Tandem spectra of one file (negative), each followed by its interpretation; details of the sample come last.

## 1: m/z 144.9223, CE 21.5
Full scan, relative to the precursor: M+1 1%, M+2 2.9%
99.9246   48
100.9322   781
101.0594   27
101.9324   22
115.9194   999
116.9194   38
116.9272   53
Likely inorganic or metal-containing ion. Estimated probability 0.80. RT 33 s.

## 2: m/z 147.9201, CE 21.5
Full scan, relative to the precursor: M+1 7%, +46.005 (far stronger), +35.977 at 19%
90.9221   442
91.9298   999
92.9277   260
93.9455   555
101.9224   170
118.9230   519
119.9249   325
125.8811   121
Likely inorganic or metal-containing ion. Estimated probability 0.80. RT 30 s.

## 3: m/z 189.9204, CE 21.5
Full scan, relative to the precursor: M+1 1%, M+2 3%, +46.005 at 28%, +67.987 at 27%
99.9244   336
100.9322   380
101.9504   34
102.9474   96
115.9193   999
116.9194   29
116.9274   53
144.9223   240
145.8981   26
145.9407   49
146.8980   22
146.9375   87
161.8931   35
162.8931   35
Likely inorganic or metal-containing ion. Estimated probability 0.80. RT 35 s.

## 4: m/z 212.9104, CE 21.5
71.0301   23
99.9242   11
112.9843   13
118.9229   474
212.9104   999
Likely inorganic or metal-containing ion. Estimated probability 0.80. RT 35 s.

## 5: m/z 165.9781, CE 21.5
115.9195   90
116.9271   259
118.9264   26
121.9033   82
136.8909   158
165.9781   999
Likely inorganic or metal-containing ion. Estimated probability 0.80. RT 29 s.

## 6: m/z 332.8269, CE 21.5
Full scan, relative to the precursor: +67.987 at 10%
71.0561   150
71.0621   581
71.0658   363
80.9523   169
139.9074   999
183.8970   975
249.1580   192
Likely inorganic or metal-containing ion. Estimated probability 0.80. RT 30 s.

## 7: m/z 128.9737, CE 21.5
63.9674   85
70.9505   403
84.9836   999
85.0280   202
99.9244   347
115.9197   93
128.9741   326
Likely inorganic or metal-containing ion. Estimated probability 0.80. The spectrum may be mixed. RT 31 s.

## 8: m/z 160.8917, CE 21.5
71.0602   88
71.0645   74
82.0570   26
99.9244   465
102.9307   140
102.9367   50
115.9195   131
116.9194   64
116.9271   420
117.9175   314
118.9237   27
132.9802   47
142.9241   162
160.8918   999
Likely inorganic or metal-containing ion. Estimated probability 0.80. The spectrum may be mixed. RT 34 s.

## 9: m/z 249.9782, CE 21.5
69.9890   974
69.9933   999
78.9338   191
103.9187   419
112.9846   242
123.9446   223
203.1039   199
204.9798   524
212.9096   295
Likely inorganic or metal-containing ion. A better scan would help confirm this. Estimated probability 0.78. RT 31 s.

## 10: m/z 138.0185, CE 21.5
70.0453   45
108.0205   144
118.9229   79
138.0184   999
Likely inorganic or metal-containing ion. A better scan would help confirm this. Estimated probability 0.78. RT 32 s.

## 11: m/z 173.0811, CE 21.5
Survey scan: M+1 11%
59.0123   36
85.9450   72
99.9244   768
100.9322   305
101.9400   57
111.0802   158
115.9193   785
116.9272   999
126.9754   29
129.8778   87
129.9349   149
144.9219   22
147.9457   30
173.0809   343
Likely inorganic or metal-containing ion. Estimated probability 0.80. RT 30 s.

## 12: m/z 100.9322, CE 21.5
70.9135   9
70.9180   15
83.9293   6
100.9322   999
Likely inorganic or metal-containing ion. A better scan would help confirm this. Estimated probability 0.78. RT 35 s.

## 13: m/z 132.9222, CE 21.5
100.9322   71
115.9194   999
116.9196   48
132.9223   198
Likely inorganic or metal-containing ion. A better scan would help confirm this. Estimated probability 0.78. RT 34 s.

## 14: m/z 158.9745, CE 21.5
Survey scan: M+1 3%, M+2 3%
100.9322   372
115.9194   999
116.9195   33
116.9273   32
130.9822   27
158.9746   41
Likely inorganic or metal-containing ion. Estimated probability 0.80. RT 35 s.

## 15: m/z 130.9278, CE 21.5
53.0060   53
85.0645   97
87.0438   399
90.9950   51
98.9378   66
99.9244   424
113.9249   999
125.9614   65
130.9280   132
Likely inorganic or metal-containing ion. Estimated probability 0.80. The spectrum may be mixed. RT 34 s.

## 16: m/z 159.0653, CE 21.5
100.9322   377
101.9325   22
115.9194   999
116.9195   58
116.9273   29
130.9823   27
Likely inorganic or metal-containing ion. Estimated probability 0.80. The spectrum may be mixed. RT 30 s.

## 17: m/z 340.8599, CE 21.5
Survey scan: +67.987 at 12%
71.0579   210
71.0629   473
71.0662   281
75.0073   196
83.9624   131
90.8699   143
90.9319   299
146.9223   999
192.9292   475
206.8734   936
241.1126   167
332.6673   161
Likely inorganic or metal-containing ion. Estimated probability 0.80. RT 32 s.

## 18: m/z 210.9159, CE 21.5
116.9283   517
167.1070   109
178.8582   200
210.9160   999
Likely inorganic or metal-containing ion. Estimated probability 0.80. RT 35 s.

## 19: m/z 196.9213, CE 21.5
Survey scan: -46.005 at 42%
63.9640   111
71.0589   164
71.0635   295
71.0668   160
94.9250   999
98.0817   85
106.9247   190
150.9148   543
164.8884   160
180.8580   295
Likely inorganic or metal-containing ion. Estimated probability 0.80. RT 32 s.

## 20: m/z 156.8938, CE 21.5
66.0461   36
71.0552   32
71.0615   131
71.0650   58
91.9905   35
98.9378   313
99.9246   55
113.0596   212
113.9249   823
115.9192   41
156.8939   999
Likely inorganic or metal-containing ion. Estimated probability 0.80. The spectrum may be mixed. RT 31 s.

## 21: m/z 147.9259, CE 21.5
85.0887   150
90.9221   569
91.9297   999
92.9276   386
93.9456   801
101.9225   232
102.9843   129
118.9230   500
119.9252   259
Likely inorganic or metal-containing ion. Estimated probability 0.80. The spectrum may be mixed. RT 33 s.

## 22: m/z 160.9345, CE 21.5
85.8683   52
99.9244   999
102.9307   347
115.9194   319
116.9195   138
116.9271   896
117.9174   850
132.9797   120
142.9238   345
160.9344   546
Likely inorganic or metal-containing ion. Estimated probability 0.80. The spectrum may be mixed. RT 31 s.

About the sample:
Source: Solanum lycopersicum
Acquired on: Thermo Q Exactive Plus Orbitrap
Method: C30 reversed phase, negative mode
Treatment: control (no waterlogging)
Material: roots
Extract: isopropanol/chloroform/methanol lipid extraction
Strain: Moneymaker
This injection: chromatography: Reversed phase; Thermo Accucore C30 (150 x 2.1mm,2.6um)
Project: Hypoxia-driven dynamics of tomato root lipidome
